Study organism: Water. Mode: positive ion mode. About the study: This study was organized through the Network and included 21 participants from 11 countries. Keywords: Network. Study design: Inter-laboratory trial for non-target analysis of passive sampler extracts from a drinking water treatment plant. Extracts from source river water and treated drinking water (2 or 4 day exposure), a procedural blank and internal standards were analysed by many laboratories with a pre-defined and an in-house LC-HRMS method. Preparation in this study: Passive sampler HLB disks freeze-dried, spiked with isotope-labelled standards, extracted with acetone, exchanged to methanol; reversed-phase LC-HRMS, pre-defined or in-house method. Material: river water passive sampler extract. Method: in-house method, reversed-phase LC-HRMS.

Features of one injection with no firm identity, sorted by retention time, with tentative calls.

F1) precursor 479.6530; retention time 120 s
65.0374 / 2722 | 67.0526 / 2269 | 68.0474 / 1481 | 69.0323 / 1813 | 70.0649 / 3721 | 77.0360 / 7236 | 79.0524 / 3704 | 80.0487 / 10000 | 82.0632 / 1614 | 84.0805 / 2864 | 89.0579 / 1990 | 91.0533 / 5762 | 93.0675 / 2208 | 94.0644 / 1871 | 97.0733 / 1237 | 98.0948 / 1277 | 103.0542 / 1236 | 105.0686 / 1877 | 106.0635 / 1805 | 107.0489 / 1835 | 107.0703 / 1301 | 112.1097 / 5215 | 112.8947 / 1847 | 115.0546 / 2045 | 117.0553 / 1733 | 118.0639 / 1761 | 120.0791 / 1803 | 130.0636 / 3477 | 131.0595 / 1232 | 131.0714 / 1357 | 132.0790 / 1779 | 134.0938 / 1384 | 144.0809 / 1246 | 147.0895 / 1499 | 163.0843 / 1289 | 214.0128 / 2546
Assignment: Small ions: 144.0809 C10H10N+, 115.0546 C9H7+, 107.0703 C4H11O3+, 107.0489 C7H7O+, 103.0542 C8H7+, 84.0805 C5H10N+, 70.0649 C4H8N+.

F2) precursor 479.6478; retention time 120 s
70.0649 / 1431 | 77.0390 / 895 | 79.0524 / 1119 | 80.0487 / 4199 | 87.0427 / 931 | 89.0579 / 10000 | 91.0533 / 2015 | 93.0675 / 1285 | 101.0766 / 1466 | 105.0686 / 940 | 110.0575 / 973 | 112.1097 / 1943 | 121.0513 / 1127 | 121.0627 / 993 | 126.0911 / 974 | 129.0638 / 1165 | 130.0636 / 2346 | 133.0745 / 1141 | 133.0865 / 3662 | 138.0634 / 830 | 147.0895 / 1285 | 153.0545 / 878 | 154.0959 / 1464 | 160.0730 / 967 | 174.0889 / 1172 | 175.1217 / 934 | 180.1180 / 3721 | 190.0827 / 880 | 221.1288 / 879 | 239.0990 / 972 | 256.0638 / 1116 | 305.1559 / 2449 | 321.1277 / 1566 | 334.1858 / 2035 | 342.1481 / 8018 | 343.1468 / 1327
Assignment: Small ions: 153.0545 C8H9O3+, 133.0865 C6H13O3+, 126.0911 C7H12NO+, 121.0513 C5H5N4+, 77.0390 C6H5+, 70.0649 C4H8N+.

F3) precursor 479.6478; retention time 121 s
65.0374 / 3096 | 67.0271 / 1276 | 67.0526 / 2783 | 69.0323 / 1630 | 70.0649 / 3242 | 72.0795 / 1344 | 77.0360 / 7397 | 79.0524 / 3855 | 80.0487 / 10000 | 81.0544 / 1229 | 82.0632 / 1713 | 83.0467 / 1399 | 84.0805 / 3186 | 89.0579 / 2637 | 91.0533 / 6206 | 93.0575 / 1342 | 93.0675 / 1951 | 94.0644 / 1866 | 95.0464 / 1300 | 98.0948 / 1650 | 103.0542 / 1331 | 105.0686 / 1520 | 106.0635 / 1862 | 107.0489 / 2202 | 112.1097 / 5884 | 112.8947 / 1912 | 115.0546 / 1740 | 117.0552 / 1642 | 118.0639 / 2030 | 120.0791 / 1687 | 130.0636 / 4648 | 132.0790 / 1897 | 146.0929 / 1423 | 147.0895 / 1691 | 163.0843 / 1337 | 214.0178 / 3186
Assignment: Small ions: 146.0929 C5H12N3O2+, 115.0546 C9H7+, 107.0489 C7H7O+, 103.0542 C8H7+, 84.0805 C5H10N+, 70.0649 C4H8N+.
